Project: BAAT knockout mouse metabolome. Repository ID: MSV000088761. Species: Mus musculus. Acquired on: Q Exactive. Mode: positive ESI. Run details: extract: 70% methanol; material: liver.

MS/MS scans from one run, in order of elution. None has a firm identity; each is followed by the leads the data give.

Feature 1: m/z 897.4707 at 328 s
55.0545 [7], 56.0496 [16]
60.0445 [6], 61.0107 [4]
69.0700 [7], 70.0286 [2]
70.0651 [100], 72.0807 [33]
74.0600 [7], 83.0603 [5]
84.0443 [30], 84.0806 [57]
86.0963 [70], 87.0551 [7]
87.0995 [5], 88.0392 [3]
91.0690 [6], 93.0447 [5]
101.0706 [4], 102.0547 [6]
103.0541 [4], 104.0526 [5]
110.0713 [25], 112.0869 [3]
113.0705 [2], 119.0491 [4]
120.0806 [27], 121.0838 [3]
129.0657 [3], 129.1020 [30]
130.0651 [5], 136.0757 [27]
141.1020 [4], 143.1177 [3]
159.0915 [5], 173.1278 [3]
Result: Fragments with one fitting formula: 159.0915 C10H11N2+, 130.0651 C9H8N+, 110.0713 C5H8N3+, 102.0547 C4H8NO2+, 87.0551 C3H7N2O+, 86.0963 C5H12N+, 84.0806 C5H10N+, 84.0443 C4H6NO+, 83.0603 C4H7N2+, 74.0600 C3H8NO+, 72.0807 C4H10N+, 70.0651 C4H8N+, 69.0700 C5H9+, 60.0445 C2H6NO+, 56.0496 C3H6N+, 55.0545 C4H7+.

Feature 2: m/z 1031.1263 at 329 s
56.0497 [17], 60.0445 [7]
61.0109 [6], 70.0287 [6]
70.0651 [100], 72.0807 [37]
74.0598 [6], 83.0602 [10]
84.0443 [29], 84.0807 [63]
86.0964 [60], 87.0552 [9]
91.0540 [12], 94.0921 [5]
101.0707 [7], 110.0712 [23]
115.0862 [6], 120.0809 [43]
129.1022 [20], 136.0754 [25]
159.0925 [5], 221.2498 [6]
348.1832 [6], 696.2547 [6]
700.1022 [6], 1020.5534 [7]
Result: Fragments with one fitting formula: 115.0862 C5H11N2O+, 110.0712 C5H8N3+, 101.0707 C4H9N2O+, 91.0540 C7H7+, 87.0552 C3H7N2O+, 86.0964 C5H12N+, 84.0807 C5H10N+, 84.0443 C4H6NO+, 83.0602 C4H7N2+, 74.0598 C3H8NO+, 72.0807 C4H10N+, 70.0651 C4H8N+, 70.0287 C3H4NO+, 60.0445 C2H6NO+, 56.0497 C3H6N+.

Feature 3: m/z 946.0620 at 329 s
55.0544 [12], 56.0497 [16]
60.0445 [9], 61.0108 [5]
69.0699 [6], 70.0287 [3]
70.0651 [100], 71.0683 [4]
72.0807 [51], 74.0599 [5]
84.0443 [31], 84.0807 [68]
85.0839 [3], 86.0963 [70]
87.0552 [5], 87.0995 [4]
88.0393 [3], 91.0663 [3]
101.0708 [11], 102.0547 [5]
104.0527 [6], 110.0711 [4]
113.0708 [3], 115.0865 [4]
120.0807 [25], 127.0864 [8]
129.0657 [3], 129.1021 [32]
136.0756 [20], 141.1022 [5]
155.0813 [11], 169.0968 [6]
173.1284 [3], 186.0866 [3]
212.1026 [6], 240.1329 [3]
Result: Fragments with one fitting formula: 169.0968 C8H13N2O2+, 155.0813 C7H11N2O2+, 141.1022 C7H13N2O+, 127.0864 C6H11N2O+, 102.0547 C4H8NO2+, 101.0708 C4H9N2O+, 87.0552 C3H7N2O+, 86.0963 C5H12N+, 84.0807 C5H10N+, 84.0443 C4H6NO+, 72.0807 C4H10N+, 70.0651 C4H8N+, 69.0699 C5H9+, 60.0445 C2H6NO+, 56.0497 C3H6N+, 55.0544 C4H7+.

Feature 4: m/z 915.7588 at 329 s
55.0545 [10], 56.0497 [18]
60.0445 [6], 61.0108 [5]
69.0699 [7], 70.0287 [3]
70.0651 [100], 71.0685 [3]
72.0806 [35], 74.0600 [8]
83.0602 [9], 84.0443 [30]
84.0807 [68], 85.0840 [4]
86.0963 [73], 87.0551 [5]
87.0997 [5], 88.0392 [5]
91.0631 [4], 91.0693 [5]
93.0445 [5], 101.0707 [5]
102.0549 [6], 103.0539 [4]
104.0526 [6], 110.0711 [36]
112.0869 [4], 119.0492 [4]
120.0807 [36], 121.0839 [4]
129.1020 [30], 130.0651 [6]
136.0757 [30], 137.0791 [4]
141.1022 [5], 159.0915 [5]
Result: Fragments with one fitting formula: 159.0915 C10H11N2+, 130.0651 C9H8N+, 110.0711 C5H8N3+, 102.0549 C4H8NO2+, 86.0963 C5H12N+, 84.0807 C5H10N+, 84.0443 C4H6NO+, 83.0602 C4H7N2+, 74.0600 C3H8NO+, 72.0806 C4H10N+, 70.0651 C4H8N+, 69.0699 C5H9+, 60.0445 C2H6NO+, 56.0497 C3H6N+, 55.0545 C4H7+.

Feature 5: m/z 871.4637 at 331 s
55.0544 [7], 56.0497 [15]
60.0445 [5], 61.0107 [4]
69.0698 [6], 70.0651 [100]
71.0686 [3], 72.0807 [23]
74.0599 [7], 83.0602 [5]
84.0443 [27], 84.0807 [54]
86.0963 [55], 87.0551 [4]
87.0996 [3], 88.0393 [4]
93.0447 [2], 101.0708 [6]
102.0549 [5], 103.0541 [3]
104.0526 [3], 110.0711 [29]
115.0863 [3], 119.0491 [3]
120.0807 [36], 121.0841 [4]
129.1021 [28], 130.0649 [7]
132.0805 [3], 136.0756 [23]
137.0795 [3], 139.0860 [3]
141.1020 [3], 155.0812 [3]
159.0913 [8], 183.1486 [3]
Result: Fragments with one fitting formula: 159.0913 C10H11N2+, 130.0649 C9H8N+, 110.0711 C5H8N3+, 102.0549 C4H8NO2+, 101.0708 C4H9N2O+, 86.0963 C5H12N+, 84.0807 C5H10N+, 84.0443 C4H6NO+, 83.0602 C4H7N2+, 74.0599 C3H8NO+, 72.0807 C4H10N+, 70.0651 C4H8N+, 69.0698 C5H9+, 60.0445 C2H6NO+, 56.0497 C3H6N+, 55.0544 C4H7+.

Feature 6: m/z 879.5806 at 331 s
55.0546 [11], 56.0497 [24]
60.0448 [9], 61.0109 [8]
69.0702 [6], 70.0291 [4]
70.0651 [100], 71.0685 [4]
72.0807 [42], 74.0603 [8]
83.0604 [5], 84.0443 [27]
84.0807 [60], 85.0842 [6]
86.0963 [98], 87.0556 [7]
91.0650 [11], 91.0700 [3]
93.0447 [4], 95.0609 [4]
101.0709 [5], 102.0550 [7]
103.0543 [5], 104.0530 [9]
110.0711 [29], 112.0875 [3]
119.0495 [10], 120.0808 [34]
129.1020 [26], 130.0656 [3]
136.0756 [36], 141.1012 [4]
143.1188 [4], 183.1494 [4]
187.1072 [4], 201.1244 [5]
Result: Fragments with one fitting formula: 110.0711 C5H8N3+, 102.0550 C4H8NO2+, 101.0709 C4H9N2O+, 87.0556 C3H7N2O+, 86.0963 C5H12N+, 84.0807 C5H10N+, 84.0443 C4H6NO+, 83.0604 C4H7N2+, 74.0603 C3H8NO+, 72.0807 C4H10N+, 70.0651 C4H8N+, 69.0702 C5H9+, 60.0448 C2H6NO+, 56.0497 C3H6N+, 55.0546 C4H7+.

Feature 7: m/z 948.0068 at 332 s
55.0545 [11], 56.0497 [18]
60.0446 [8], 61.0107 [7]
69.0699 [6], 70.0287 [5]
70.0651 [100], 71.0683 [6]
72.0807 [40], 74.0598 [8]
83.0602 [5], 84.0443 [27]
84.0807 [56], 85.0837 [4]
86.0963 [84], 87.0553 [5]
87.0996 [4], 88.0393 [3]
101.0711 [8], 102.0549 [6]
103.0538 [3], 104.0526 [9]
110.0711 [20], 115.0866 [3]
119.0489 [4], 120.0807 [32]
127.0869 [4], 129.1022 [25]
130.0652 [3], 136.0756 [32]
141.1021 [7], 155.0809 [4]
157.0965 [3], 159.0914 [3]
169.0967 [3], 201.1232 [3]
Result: Fragments with one fitting formula: 141.1021 C7H13N2O+, 110.0711 C5H8N3+, 102.0549 C4H8NO2+, 101.0711 C4H9N2O+, 86.0963 C5H12N+, 84.0807 C5H10N+, 84.0443 C4H6NO+, 74.0598 C3H8NO+, 72.0807 C4H10N+, 70.0651 C4H8N+, 69.0699 C5H9+, 60.0446 C2H6NO+, 56.0497 C3H6N+, 55.0545 C4H7+.

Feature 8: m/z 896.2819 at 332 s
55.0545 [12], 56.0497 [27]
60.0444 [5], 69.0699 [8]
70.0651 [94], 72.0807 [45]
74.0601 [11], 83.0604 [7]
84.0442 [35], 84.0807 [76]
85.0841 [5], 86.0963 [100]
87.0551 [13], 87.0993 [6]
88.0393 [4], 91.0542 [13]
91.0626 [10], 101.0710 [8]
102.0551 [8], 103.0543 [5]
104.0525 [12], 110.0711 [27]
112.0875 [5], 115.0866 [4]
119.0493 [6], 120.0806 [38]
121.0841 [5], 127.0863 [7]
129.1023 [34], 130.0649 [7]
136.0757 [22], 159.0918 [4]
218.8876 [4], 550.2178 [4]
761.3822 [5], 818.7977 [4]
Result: Fragments with one fitting formula: 130.0649 C9H8N+, 127.0863 C6H11N2O+, 110.0711 C5H8N3+, 102.0551 C4H8NO2+, 101.0710 C4H9N2O+, 91.0542 C7H7+, 87.0551 C3H7N2O+, 86.0963 C5H12N+, 84.0807 C5H10N+, 84.0442 C4H6NO+, 83.0604 C4H7N2+, 74.0601 C3H8NO+, 72.0807 C4H10N+, 70.0651 C4H8N+, 69.0699 C5H9+, 60.0444 C2H6NO+, 56.0497 C3H6N+, 55.0545 C4H7+.

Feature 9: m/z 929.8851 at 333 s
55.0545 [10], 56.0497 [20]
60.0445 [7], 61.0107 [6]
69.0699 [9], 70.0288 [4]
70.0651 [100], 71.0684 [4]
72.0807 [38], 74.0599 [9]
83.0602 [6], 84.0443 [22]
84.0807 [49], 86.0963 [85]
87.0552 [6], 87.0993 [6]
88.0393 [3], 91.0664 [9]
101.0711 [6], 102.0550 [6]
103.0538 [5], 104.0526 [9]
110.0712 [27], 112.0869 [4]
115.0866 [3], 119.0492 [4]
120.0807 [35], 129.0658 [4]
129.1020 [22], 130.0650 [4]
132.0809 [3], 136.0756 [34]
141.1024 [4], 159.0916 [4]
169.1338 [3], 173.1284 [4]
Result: Fragments with one fitting formula: 110.0712 C5H8N3+, 103.0538 C8H7+, 102.0550 C4H8NO2+, 101.0711 C4H9N2O+, 87.0552 C3H7N2O+, 86.0963 C5H12N+, 84.0807 C5H10N+, 84.0443 C4H6NO+, 83.0602 C4H7N2+, 74.0599 C3H8NO+, 72.0807 C4H10N+, 70.0651 C4H8N+, 69.0699 C5H9+, 60.0445 C2H6NO+, 56.0497 C3H6N+, 55.0545 C4H7+.

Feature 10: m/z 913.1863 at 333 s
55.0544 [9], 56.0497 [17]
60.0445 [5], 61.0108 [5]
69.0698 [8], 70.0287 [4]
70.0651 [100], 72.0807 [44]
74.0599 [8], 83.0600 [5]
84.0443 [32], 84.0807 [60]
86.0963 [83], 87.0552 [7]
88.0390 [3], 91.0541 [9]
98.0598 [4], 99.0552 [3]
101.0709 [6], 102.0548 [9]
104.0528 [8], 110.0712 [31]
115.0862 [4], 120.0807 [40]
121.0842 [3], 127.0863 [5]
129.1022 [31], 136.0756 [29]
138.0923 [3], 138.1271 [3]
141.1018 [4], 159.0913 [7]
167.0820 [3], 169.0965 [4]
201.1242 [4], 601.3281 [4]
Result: Fragments with one fitting formula: 159.0913 C10H11N2+, 127.0863 C6H11N2O+, 110.0712 C5H8N3+, 102.0548 C4H8NO2+, 101.0709 C4H9N2O+, 91.0541 C7H7+, 87.0552 C3H7N2O+, 86.0963 C5H12N+, 84.0807 C5H10N+, 84.0443 C4H6NO+, 74.0599 C3H8NO+, 72.0807 C4H10N+, 70.0651 C4H8N+, 69.0698 C5H9+, 56.0497 C3H6N+, 55.0544 C4H7+.

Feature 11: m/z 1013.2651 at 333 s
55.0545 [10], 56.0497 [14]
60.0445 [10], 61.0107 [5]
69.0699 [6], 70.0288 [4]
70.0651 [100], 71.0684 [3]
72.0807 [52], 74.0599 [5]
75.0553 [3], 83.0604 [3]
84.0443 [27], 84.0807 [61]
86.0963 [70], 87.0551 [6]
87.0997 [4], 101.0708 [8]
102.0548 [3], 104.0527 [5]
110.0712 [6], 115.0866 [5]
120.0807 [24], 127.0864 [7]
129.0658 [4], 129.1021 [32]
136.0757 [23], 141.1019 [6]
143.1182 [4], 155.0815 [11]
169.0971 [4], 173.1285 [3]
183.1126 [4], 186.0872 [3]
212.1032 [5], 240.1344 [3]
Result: Fragments with one fitting formula: 155.0815 C7H11N2O2+, 141.1019 C7H13N2O+, 127.0864 C6H11N2O+, 110.0712 C5H8N3+, 101.0708 C4H9N2O+, 87.0551 C3H7N2O+, 86.0963 C5H12N+, 84.0807 C5H10N+, 84.0443 C4H6NO+, 72.0807 C4H10N+, 70.0651 C4H8N+, 69.0699 C5H9+, 60.0445 C2H6NO+, 56.0497 C3H6N+, 55.0545 C4H7+.

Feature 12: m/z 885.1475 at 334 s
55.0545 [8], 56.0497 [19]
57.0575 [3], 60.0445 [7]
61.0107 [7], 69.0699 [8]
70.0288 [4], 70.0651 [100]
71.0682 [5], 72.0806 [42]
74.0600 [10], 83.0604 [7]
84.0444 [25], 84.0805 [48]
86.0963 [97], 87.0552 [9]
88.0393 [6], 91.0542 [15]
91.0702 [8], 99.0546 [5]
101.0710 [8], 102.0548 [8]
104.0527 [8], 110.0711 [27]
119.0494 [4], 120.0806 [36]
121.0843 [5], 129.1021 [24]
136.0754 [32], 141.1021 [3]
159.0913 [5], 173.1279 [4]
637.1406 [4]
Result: Fragments with one fitting formula: 110.0711 C5H8N3+, 102.0548 C4H8NO2+, 101.0710 C4H9N2O+, 91.0542 C7H7+, 88.0393 C3H6NO2+, 87.0552 C3H7N2O+, 86.0963 C5H12N+, 84.0805 C5H10N+, 84.0444 C4H6NO+, 83.0604 C4H7N2+, 74.0600 C3H8NO+, 72.0806 C4H10N+, 70.0651 C4H8N+, 69.0699 C5H9+, 60.0445 C2H6NO+, 56.0497 C3H6N+, 55.0545 C4H7+.

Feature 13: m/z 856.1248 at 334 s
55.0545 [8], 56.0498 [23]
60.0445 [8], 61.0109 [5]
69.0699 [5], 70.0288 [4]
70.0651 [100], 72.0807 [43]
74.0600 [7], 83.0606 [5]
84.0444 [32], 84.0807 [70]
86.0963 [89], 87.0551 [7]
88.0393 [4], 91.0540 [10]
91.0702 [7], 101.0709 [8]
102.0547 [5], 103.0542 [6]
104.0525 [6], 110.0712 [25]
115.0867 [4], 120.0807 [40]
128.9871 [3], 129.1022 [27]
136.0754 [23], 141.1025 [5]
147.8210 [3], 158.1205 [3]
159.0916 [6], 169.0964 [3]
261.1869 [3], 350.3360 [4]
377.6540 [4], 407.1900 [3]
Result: Fragments with one fitting formula: 159.0916 C10H11N2+, 110.0712 C5H8N3+, 103.0542 C8H7+, 101.0709 C4H9N2O+, 91.0540 C7H7+, 87.0551 C3H7N2O+, 86.0963 C5H12N+, 84.0807 C5H10N+, 84.0444 C4H6NO+, 74.0600 C3H8NO+, 72.0807 C4H10N+, 70.0651 C4H8N+, 60.0445 C2H6NO+, 56.0498 C3H6N+, 55.0545 C4H7+.

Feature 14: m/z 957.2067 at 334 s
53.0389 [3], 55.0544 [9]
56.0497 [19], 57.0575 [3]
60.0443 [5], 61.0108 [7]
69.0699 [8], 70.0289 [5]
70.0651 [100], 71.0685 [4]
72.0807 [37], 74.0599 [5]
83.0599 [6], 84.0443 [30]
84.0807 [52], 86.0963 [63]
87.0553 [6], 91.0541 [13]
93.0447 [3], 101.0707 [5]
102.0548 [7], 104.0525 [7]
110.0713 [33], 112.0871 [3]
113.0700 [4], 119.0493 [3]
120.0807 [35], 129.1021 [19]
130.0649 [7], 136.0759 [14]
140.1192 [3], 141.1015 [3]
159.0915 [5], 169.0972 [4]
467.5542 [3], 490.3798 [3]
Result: Fragments with one fitting formula: 159.0915 C10H11N2+, 130.0649 C9H8N+, 110.0713 C5H8N3+, 102.0548 C4H8NO2+, 91.0541 C7H7+, 87.0553 C3H7N2O+, 86.0963 C5H12N+, 84.0807 C5H10N+, 84.0443 C4H6NO+, 83.0599 C4H7N2+, 74.0599 C3H8NO+, 72.0807 C4H10N+, 70.0651 C4H8N+, 69.0699 C5H9+, 56.0497 C3H6N+, 55.0544 C4H7+.

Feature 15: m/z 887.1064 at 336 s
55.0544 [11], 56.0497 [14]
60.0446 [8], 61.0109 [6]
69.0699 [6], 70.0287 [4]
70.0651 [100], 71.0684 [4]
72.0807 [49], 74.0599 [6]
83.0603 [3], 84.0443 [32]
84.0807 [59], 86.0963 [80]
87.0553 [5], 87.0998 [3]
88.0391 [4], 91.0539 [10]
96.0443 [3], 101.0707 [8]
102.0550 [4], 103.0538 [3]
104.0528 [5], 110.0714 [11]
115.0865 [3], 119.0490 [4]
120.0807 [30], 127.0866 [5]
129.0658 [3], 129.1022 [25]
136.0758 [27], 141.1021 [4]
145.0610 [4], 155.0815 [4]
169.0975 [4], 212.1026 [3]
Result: Fragments with one fitting formula: 110.0714 C5H8N3+, 101.0707 C4H9N2O+, 91.0539 C7H7+, 87.0553 C3H7N2O+, 86.0963 C5H12N+, 84.0807 C5H10N+, 84.0443 C4H6NO+, 74.0599 C3H8NO+, 72.0807 C4H10N+, 70.0651 C4H8N+, 69.0699 C5H9+, 60.0446 C2H6NO+, 56.0497 C3H6N+, 55.0544 C4H7+.

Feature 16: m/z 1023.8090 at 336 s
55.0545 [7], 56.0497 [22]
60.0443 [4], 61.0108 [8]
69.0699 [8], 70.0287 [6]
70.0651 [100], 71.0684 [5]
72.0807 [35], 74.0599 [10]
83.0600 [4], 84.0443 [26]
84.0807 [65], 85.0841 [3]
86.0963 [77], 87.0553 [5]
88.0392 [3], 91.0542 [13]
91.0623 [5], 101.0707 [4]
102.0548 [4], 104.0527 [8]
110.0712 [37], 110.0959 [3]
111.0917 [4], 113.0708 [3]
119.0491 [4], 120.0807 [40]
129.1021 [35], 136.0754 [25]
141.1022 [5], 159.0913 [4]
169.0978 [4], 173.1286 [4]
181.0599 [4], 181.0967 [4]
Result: Fragments with one fitting formula: 110.0712 C5H8N3+, 91.0542 C7H7+, 87.0553 C3H7N2O+, 86.0963 C5H12N+, 84.0807 C5H10N+, 84.0443 C4H6NO+, 74.0599 C3H8NO+, 72.0807 C4H10N+, 70.0651 C4H8N+, 70.0287 C3H4NO+, 69.0699 C5H9+, 56.0497 C3H6N+, 55.0545 C4H7+.
